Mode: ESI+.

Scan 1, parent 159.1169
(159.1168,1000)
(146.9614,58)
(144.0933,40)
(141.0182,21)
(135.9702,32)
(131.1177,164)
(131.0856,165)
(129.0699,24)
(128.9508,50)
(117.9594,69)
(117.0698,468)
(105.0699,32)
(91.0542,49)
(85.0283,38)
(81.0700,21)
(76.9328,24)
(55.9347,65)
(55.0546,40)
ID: Best ion formula, uncertain: C12H15+. (p = 0.68). RT = 11.3 min.
Annotated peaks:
- 159.1168 C12H15+ (precursor)
- 131.0856 C10H11+
- 129.0699 C10H9+
- 117.0698 C9H9+
- 105.0699 C8H9+
- 91.0542 C7H7+
- 81.0700 C6H9+
- 55.0546 C4H7+

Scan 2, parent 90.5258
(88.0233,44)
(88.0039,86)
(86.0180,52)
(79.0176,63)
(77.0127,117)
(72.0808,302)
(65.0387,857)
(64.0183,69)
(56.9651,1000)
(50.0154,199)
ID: Not annotated. RT = 11.3 min

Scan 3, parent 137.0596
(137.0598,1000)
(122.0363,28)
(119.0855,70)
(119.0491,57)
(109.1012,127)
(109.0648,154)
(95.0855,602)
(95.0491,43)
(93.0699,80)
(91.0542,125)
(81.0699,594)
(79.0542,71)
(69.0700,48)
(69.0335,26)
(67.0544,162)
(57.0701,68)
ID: Ion formula C8H9O2+; adduct and structure open. (p = 1.00). RT = 11.3 min.
Annotated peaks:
- 137.0598 C8H9O2+ (precursor)
- 119.0491 C8H7O+
- 109.0648 C7H9O+
- 95.0491 C6H7O+
- 93.0699 C7H9+
- 91.0542 C7H7+
- 81.0699 C6H9+
- 79.0542 C6H7+
- 69.0335 C4H5O+
- 67.0544 C5H7+

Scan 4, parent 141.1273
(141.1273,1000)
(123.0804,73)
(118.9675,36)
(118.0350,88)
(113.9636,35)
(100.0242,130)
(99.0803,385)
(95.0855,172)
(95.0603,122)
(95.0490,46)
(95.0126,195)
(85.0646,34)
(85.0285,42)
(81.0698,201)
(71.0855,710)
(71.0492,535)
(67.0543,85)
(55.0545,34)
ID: C9H17O+; most likely C9H16O as [M+H]+. No structure assigned. (p = 0.72). RT = 11.3 min.
Annotated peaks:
- 141.1273 C9H17O+ (precursor)
- 99.0803 C6H11O+
- 95.0855 C7H11+
- 85.0646 C5H9O+
- 81.0698 C6H9+
- 71.0855 C5H11+
- 71.0492 C4H7O+
- 67.0543 C5H7+
- 55.0545 C4H7+

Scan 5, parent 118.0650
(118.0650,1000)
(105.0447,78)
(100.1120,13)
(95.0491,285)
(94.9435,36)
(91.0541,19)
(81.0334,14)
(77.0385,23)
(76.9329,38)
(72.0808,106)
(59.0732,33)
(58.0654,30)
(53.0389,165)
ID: Ion formula C8H8N+; adduct and structure open. RT = 11.3 min

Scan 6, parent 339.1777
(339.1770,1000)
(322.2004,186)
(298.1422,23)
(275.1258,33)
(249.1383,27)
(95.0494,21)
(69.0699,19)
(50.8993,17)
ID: Small ions: 95.0494 C6H7O+, 69.0699 C5H9+. RT = 11.4 min

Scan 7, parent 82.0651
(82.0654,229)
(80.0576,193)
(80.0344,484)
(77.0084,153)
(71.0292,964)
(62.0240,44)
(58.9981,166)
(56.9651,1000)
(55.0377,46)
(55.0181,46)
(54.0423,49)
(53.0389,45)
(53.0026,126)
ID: Ion formula C5H8N+; adduct and structure open. Another ion of the same compound would help confirm this. Much of the strong signal is not assigned to this ion. RT = 11.4 min

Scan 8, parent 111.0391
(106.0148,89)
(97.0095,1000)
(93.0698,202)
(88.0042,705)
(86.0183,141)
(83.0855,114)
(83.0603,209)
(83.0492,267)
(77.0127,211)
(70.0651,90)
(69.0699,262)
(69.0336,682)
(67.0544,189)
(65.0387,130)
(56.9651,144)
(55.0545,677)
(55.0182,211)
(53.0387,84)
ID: Unknown. RT = 11.4 min

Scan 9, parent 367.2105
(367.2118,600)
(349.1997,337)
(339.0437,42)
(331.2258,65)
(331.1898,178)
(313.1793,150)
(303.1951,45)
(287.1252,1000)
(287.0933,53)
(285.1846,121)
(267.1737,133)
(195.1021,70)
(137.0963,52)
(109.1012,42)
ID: Mass differences fit H2O to 349.1997, 2 H2O to 331.1898, 3 H2O to 313.1793. Small ions: 137.0963 C9H13O+. RT = 11.4 min

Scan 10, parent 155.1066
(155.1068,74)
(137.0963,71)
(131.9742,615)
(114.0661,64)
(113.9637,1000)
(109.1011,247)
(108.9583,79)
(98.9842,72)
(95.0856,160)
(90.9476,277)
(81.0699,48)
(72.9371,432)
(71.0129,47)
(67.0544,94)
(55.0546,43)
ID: C9H15O2+; most likely C9H14O2 as [M+H]+. No structure assigned. Much of the strong signal is not assigned to this ion. RT = 11.5 min

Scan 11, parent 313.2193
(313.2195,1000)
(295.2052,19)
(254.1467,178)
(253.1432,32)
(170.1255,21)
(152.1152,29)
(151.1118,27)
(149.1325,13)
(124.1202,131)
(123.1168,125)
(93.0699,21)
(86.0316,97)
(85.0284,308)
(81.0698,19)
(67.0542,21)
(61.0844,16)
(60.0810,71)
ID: A weak lead: CAR 10:2, C17H29NO4, [M+H]+. What was isolated is the M+1 isotope of that ion. (p = 0.53). RT = 11.5 min

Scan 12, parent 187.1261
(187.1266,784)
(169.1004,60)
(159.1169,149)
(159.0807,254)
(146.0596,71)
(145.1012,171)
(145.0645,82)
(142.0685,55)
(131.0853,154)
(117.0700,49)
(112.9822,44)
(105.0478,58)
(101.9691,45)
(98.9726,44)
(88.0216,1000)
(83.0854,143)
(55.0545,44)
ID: Tentatively 3-cyclohexyl-1,1-dimethylthiourea, CN(C)C(=S)NC1CCCCC1 (C9H18N2S, [M+H]+). (p = 0.52). RT = 11.5 min.
Chance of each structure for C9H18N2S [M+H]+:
- 3-cyclohexyl-1,1-dimethylthiourea, CN(C)C(=S)NC1CCCCC1 0.52
- something else 0.48
Annotated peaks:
- 187.1266 C9H19N2S+ (precursor)
- 142.0685 C7H12NS+
- 105.0478 C3H9N2S+
- 88.0216 C3H6NS+
- 83.0854 C6H11+
- 55.0545 C4H7+

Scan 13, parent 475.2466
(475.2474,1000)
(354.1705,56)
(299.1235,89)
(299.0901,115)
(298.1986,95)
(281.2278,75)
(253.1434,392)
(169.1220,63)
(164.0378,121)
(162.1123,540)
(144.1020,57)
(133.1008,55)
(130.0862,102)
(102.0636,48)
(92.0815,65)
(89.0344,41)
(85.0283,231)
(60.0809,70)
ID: C22H39N2O7S+; most likely C22H38N2O7S as [M+H]+. No structure assigned. A better scan would help confirm this. (p = 0.72). RT = 11.5 min.
Chance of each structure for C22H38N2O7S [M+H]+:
- CCCCCC=CC(CC(=O)OC(CC(=O)[O-])C[N+](C)(C)C)SCC(NC(C)=O)C(=O)O (in silico) 0.08
- CCCCCC=CC(CC(=O)OC(CCC(=O)[O-])[N+](C)(C)C)SCC(NC(C)=O)C(=O)O (in silico) 0.04
- something else 0.88
Annotated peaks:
- 475.2474 C22H39N2O7S+ (precursor)
- 299.1235 C13H19N2O6+
- 299.0901 C9H19N2O7S+
- 253.1434 C14H21O4+
- 169.1220 C10H17O2+
- 164.0378 C5H10NO3S+
- 162.1123 C7H16NO3+
- 144.1020 C7H14NO2+
- 133.1008 C10H13+
- 130.0862 C6H12NO2+
- 89.0344 C2H5N2O2+
- 85.0283 C4H5O2+
- 60.0809 C3H10N+

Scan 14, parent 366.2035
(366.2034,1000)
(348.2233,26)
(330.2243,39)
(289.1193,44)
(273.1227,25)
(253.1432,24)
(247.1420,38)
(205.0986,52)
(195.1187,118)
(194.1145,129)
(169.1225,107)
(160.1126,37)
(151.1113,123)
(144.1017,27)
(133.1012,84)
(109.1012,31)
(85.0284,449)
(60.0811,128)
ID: Tentative formulas, best first: C16H33NO6P+, score 0.09. Small ions: 169.1225 C10H17O2+, 160.1126 C11H14N+, 151.1113 C10H15O+, 144.1017 C7H14NO2+, 133.1012 C10H13+, 109.1012 C8H13+, 85.0284 C4H5O2+, 60.0811 C3H10N+. Commonly read as 85.0284 (the acylcarnitine marker), though other structures fit. RT = 11.6 min

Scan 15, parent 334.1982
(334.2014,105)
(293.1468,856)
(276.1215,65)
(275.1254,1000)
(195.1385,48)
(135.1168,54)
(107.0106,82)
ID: Likely the lipid CAR 10:2 (C17H29NO4, [M+Na]+). Another ion of the same compound would help confirm this. (p = 0.71). RT = 11.6 min.
Annotated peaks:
- 334.2014 C17H29NNaO4+ (precursor)
- 276.1215 C13H19NNaO4+
- 275.1254 C14H20NaO4+
- 195.1385 C12H19O2+
- 135.1168 C10H15+
- 107.0106 C4H4NaO2+

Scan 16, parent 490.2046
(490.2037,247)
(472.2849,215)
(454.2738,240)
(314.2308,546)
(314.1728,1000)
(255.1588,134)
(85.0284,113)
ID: Mass differences fit C6H8O6 to 314.1728. Small ions: 85.0284 C4H5O2+. RT = 11.6 min

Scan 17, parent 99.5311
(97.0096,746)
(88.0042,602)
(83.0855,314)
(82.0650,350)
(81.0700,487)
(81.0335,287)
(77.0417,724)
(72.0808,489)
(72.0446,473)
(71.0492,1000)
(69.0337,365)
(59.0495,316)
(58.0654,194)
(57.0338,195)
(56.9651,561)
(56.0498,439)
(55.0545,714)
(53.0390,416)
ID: No confident match or formula. RT = 11.6 min

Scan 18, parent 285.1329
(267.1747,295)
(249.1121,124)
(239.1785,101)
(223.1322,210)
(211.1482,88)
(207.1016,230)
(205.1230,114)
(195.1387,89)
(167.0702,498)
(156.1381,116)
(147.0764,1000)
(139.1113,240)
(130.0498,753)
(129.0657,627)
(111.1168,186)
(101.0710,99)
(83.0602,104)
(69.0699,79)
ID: Best ion formula, uncertain: C14H21O6+. Another ion of the same compound would help confirm this. Much of the strong signal is not assigned to this ion. RT = 11.6 min

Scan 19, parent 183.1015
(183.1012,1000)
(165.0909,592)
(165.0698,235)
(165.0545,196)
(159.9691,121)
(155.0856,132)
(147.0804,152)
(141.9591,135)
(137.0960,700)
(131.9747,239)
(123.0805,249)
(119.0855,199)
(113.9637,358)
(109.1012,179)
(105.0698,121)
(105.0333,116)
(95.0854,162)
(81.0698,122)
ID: C10H15O3+; most likely C10H14O3 as [M+H]+. No structure assigned. (p = 0.80). RT = 11.6 min.
Annotated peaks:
- 183.1012 C10H15O3+ (precursor)
- 165.0909 C10H13O2+
- 147.0804 C10H11O+
- 137.0960 C9H13O+
- 123.0805 C8H11O+
- 119.0855 C9H11+
- 109.1012 C8H13+
- 105.0698 C8H9+
- 105.0333 C7H5O+
- 95.0854 C7H11+
- 81.0698 C6H9+

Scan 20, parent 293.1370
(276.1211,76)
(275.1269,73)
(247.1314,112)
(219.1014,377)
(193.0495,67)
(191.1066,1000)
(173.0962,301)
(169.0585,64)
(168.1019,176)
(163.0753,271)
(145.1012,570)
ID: Mass differences fit CH2O2 to 247.1314. Small ions: 145.1012 C11H13+. RT = 11.7 min

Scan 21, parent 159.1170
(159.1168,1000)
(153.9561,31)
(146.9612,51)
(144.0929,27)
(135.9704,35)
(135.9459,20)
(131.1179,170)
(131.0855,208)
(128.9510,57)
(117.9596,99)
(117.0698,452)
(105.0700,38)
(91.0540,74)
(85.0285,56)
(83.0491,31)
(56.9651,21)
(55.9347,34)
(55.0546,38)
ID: Best ion formula, uncertain: C12H15+. (p = 0.68). RT = 11.7 min.
Annotated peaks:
- 159.1168 C12H15+ (precursor)
- 131.0855 C10H11+
- 117.0698 C9H9+
- 105.0700 C8H9+
- 91.0540 C7H7+
- 55.0546 C4H7+

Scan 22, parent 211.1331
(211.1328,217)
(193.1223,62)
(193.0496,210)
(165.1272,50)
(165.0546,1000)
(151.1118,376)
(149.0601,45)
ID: Ion formula C12H19O3+; adduct and structure open. Much of the strong signal is not assigned to this ion. RT = 11.7 min

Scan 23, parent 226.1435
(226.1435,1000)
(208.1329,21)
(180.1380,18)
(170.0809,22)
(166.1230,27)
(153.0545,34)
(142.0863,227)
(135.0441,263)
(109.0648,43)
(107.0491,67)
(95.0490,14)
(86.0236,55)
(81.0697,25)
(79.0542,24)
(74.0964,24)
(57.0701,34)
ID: Ion formula C12H20NO3+; adduct and structure open. (p = 0.99). RT = 11.7 min.
Annotated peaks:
- 226.1435 C12H20NO3+ (precursor)
- 208.1329 C12H18NO2+
- 180.1380 C11H18NO+
- 170.0809 C8H12NO3+
- 166.1230 C10H16NO+
- 153.0545 C8H9O3+
- 142.0863 C7H12NO2+
- 109.0648 C7H9O+
- 107.0491 C7H7O+
- 95.0490 C6H7O+
- 86.0236 C3H4NO2+
- 81.0697 C6H9+
- 79.0542 C6H7+
- 74.0964 C4H12N+
- 57.0701 C4H9+

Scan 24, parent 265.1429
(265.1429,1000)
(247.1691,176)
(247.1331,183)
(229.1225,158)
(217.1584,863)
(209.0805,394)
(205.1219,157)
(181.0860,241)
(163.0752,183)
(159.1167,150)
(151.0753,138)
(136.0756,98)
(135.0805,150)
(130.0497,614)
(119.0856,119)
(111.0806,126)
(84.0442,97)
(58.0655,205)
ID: C15H21O4+; most likely C15H20O4 as [M+H]+. No structure assigned. (p = 0.77). RT = 11.7 min.
Annotated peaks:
- 265.1429 C15H21O4+ (precursor)
- 247.1331 C15H19O3+
- 229.1225 C15H17O2+
- 209.0805 C11H13O4+
- 205.1219 C13H17O2+
- 181.0860 C10H13O3+
- 163.0752 C10H11O2+
- 159.1167 C12H15+
- 151.0753 C9H11O2+
- 135.0805 C9H11O+
- 119.0856 C9H11+
- 111.0806 C7H11O+

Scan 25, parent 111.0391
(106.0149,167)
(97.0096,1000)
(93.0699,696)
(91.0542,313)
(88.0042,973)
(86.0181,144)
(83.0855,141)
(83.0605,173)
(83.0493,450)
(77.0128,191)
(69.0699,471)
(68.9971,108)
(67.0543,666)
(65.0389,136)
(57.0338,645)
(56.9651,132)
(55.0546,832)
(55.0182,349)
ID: No annotation. RT = 11.7 min

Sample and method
Organism: Homo sapiens
Preparation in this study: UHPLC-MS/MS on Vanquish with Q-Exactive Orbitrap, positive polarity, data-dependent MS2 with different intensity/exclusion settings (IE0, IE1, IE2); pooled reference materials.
Sample metadata: treatment: nonsmokers; material: urine; method: LC-MS/MS positive, data-dependent MS2 setting IE1
Data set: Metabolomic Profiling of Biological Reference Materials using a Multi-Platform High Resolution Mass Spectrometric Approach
Keywords: Metabolomics, Biofluid
